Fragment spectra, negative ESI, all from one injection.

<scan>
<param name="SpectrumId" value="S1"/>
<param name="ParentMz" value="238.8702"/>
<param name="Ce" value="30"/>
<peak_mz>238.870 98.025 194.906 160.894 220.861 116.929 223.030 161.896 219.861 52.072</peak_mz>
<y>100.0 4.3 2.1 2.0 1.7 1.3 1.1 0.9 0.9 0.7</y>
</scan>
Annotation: Likely inorganic or metal-containing ion. RT = 0.2 min

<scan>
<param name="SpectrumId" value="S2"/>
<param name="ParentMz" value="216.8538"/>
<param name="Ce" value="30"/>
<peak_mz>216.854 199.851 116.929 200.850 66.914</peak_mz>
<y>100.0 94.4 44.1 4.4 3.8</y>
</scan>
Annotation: Likely inorganic or metal-containing ion. RT = 0.3 min

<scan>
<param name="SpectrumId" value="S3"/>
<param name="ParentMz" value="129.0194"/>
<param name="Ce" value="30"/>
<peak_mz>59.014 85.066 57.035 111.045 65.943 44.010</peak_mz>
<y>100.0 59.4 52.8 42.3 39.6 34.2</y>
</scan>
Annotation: The ion is C5H5O4-. This scan alone may not settle the call. The spectrum may be mixed. RT = 0.2 min

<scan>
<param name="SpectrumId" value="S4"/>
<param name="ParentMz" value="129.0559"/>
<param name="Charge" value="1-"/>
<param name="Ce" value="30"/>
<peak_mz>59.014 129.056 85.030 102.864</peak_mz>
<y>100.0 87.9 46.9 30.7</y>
<ann>"C2H3O2- (C4H6O lost)" "C6H9O3- (precursor)" "C4H5O2- (C2H4O lost)" ""</ann>
</scan>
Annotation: C6H9O3-; most likely C6H10O3 as [M-H]-. No structure assigned. RT = 0.3 min.
Possible structures for C6H10O3 [M-H]- (probability): (Hydroxyethyl)methacrylate, C=C(C)C(=O)OCCO 0.18; other 0.82

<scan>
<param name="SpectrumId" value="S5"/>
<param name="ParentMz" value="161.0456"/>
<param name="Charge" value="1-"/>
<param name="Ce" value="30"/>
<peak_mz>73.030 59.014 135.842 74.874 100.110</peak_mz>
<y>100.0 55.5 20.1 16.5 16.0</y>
<ann>"C3H5O2- (C3H4O3 lost)" "C2H3O2-" "" "" ""</ann>
</scan>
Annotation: C6H9O5-; most likely C6H10O5 as [M-H]-. No structure assigned. RT = 0.2 min.
Possible structures for C6H10O5 [M-H]- (probability): 3-acetyloxy-2-hydroxy-2-methylpropanoic acid, CC(=O)OCC(C)(O)C(=O)O (in silico) 0.07; 2-Deoxyinosose, O=C1CC(O)C(O)C(O)C1O 0.06; 2,3,5-trihydroxy-6-methyloxan-4-one, CC1OC(O)C(O)C(=O)C1O (in silico) 0.03; other 0.84

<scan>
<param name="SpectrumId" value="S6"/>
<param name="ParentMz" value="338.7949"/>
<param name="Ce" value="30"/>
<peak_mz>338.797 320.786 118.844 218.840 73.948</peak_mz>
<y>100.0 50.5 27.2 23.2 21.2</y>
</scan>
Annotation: Likely inorganic or metal-containing ion. RT = 0.3 min

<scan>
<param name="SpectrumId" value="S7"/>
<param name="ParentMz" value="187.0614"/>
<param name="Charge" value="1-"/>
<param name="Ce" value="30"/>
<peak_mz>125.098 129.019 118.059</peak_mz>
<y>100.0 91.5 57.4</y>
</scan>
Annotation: Tentative composition C8H11O5-. Much of the strong signal is not assigned to this ion. RT = 0.2 min

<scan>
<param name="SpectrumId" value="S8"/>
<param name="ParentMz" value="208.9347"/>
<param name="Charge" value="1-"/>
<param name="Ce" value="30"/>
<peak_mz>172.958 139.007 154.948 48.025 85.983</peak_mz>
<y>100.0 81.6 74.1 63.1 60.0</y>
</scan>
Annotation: Likely inorganic or metal-containing ion. RT = 0.3 min

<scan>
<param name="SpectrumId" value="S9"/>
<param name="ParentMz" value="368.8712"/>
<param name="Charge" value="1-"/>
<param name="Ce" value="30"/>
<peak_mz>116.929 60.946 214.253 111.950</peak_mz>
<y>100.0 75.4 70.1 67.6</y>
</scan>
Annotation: Likely inorganic or metal-containing ion. RT = 0.3 min

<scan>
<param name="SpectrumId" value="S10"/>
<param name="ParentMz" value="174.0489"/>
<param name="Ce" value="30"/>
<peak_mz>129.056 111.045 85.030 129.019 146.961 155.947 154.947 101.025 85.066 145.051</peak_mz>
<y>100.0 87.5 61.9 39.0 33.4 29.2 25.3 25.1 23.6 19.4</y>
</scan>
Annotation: C7H9O5-; most likely C7H10O5 as [M-H]-. No structure assigned. What was isolated is the M+1 isotope of that ion. RT = 0.2 min

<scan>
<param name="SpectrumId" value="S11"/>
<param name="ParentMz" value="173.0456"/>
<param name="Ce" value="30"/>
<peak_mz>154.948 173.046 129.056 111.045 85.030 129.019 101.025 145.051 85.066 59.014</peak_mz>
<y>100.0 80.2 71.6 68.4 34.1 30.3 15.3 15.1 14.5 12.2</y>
<ann>"" "C7H9O5- (precursor)" "C6H9O3- (CO2 lost)" "C6H7O2- (CH2O3 lost)" "C4H5O2- (C3H4O3 lost)" "C5H5O4- (C2H4O lost)" "C4H5O3- (C3H4O2 lost)" "C6H9O4- (CO lost)" "C5H9O- (C2O4 lost)" "C2H3O2-"</ann>
</scan>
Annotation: C7H9O5-; most likely C7H10O5 as [M-H]-. No structure assigned. RT = 0.3 min.
Possible structures for C7H10O5 [M-H]- (probability): 2-Oxoheptanedioic acid, O=C(O)CCCCC(=O)C(=O)O 0.30; C=C(C(=O)O)C(O)CCC(=O)O (in silico) 0.05; 2-(2-oxoethyl)pentanedioic acid, O=CCC(CCC(=O)O)C(=O)O 0.04; O=C(O)CCC1OC(=O)CC1O (in silico) 0.03; other 0.58

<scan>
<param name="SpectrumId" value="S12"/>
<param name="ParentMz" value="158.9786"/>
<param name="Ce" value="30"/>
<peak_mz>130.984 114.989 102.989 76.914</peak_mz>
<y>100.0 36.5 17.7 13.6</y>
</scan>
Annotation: Likely magnesium adduct ion: MgC3H3O6-. RT = 0.3 min

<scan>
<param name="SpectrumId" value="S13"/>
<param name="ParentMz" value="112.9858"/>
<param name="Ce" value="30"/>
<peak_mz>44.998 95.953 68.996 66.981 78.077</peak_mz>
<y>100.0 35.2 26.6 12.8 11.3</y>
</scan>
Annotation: The ion is C2F3O2-. Much of the strong signal is not assigned to this ion. RT = 0.2 min

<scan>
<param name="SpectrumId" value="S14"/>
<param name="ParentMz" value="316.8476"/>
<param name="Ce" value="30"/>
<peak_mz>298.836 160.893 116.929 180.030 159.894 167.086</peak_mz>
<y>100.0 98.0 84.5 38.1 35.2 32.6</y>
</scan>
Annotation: Likely inorganic or metal-containing ion. RT = 0.3 min

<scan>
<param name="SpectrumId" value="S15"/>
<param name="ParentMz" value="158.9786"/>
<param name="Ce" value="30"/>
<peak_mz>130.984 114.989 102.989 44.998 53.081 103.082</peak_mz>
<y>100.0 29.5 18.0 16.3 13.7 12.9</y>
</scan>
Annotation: Likely magnesium adduct ion: MgC3H3O6-. RT = 0.2 min

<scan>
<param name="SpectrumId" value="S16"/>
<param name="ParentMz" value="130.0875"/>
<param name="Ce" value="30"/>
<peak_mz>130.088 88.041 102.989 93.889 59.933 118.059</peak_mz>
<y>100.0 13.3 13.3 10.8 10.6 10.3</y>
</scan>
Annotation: C6H12NO2-; most likely C6H13NO2 as [M-H]-. No structure assigned. RT = 0.2 min

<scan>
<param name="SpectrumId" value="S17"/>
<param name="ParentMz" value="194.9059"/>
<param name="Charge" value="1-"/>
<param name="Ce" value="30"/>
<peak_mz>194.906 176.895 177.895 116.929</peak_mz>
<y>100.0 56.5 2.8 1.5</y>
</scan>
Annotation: Likely inorganic or metal-containing ion. RT = 0.2 min

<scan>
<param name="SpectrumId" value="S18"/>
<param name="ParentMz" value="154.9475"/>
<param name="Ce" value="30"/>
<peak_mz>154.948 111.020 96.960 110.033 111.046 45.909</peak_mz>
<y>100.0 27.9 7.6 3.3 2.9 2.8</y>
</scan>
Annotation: No confident match or formula. RT = 0.2 min

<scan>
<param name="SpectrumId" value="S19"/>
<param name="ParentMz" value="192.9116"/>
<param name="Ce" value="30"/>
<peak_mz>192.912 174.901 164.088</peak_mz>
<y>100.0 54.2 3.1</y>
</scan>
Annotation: Likely inorganic or metal-containing ion. This scan alone may not settle the call. RT = 0.2 min

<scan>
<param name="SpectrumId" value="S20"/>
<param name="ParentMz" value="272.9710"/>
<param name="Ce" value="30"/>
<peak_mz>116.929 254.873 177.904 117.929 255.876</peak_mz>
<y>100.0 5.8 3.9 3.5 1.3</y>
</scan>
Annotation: Likely inorganic or metal-containing ion. The spectrum may be mixed. RT = 0.2 min

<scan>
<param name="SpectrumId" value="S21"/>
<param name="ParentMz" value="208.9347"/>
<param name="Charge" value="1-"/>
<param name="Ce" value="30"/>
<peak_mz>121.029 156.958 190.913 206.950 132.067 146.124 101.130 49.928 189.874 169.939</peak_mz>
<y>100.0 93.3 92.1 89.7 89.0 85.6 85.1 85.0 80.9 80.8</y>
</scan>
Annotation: Tentative composition C5H3Cl2N2OS-. This scan alone may not settle the call. Much of the strong signal is not assigned to this ion. RT = 0.2 min

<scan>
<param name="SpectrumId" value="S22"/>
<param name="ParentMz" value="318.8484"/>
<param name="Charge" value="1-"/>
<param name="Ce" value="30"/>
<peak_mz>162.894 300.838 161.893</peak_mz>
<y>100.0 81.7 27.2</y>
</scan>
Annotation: Likely inorganic or metal-containing ion. RT = 0.3 min

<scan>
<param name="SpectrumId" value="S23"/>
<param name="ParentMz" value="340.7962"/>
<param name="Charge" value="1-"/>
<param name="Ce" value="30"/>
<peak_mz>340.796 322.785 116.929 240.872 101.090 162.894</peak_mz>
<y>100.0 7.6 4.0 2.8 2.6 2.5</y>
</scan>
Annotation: Likely inorganic or metal-containing ion. RT = 0.2 min

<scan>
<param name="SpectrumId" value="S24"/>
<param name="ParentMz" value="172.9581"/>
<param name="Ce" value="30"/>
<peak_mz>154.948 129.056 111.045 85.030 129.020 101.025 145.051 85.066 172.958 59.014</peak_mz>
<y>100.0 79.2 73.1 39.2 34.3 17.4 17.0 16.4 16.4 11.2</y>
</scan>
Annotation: Mass differences fit H2O to 154.948. The spectrum may be mixed. RT = 0.2 min

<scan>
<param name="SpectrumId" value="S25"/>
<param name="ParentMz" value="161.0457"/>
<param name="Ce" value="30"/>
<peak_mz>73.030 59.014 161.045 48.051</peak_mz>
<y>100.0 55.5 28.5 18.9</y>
<ann>"C3H5O2- (C3H4O3 lost)" "C2H3O2-" "C6H9O5- (precursor)" ""</ann>
</scan>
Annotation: C6H9O5-; most likely C6H10O5 as [M-H]-. No structure assigned. RT = 0.3 min.
Possible structures for C6H10O5 [M-H]- (probability): 1,3,4-trihydroxyhexane-2,5-dione, CC(=O)C(O)C(O)C(=O)CO 0.09; 2,3,5-trihydroxy-6-methyloxan-4-one, CC1OC(O)C(O)C(=O)C1O (in silico) 0.07; other 0.84

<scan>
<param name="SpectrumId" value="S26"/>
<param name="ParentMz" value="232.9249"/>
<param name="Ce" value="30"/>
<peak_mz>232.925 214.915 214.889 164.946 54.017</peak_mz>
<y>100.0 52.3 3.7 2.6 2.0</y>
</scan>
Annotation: Likely inorganic or metal-containing ion. RT = 0.3 min

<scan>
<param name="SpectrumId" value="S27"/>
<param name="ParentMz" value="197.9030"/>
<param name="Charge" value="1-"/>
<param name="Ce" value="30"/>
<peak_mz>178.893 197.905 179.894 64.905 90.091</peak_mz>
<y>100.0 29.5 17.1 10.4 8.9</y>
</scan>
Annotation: Likely inorganic or metal-containing ion. RT = 0.3 min

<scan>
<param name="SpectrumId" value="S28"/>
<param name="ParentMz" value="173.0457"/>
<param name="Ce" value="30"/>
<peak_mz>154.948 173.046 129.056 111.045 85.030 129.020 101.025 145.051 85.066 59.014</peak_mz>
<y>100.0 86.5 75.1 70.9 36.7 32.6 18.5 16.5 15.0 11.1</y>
<ann>"" "C7H9O5- (precursor)" "C6H9O3- (CO2 lost)" "C6H7O2- (CH2O3 lost)" "C4H5O2- (C3H4O3 lost)" "C5H5O4- (C2H4O lost)" "C4H5O3- (C3H4O2 lost)" "C6H9O4- (CO lost)" "C5H9O- (C2O4 lost)" "C2H3O2-"</ann>
</scan>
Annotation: C7H9O5-; most likely C7H10O5 as [M-H]-. No structure assigned. RT = 0.2 min.
Possible structures for C7H10O5 [M-H]- (probability): 2-Oxoheptanedioic acid, O=C(O)CCCCC(=O)C(=O)O 0.30; C=C(C(=O)O)C(O)CCC(=O)O (in silico) 0.05; 2-(2-oxoethyl)pentanedioic acid, O=CCC(CCC(=O)O)C(=O)O 0.04; O=C(O)CCC1OC(=O)CC1O (in silico) 0.03; other 0.58

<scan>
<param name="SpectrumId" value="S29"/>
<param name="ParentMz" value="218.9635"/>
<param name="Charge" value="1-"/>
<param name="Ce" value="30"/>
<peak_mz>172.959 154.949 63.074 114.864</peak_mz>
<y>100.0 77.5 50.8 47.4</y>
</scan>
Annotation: Likely inorganic or metal-containing ion. RT = 0.3 min

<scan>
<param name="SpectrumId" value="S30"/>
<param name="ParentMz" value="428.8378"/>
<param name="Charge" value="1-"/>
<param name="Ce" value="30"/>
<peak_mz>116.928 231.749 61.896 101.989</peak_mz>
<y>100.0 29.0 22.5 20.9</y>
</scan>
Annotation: Likely inorganic or metal-containing ion. RT = 0.2 min

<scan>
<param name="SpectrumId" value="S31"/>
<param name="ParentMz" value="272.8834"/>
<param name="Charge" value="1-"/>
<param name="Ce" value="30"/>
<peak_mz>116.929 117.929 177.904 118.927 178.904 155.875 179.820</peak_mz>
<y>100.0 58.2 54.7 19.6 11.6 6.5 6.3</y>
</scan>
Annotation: Likely inorganic or metal-containing ion. RT = 0.3 min

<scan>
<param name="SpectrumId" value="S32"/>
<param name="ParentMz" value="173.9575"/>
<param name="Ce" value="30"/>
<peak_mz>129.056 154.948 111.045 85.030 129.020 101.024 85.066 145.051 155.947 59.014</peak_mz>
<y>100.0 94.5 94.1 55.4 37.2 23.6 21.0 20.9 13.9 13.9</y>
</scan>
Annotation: Not annotated. The spectrum may be mixed. RT = 0.2 min

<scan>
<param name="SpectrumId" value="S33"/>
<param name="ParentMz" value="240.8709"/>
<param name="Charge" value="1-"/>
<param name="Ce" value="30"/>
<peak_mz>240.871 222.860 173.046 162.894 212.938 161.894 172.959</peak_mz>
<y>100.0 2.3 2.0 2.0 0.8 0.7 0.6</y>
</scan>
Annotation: Likely inorganic or metal-containing ion. RT = 0.3 min

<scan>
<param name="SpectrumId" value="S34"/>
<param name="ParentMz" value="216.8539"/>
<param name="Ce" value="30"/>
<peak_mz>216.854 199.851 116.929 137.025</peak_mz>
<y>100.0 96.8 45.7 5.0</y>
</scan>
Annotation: Likely inorganic or metal-containing ion. RT = 0.2 min

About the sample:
MS platform: Thermo Orbitrap Exploris 120
Strain: isolate ER1
Material: sterilized milk culture
Treatment: thermophilic isolate inoculated, 55 C for 48 hours
Group: thermophile
Method: negative ion mode
This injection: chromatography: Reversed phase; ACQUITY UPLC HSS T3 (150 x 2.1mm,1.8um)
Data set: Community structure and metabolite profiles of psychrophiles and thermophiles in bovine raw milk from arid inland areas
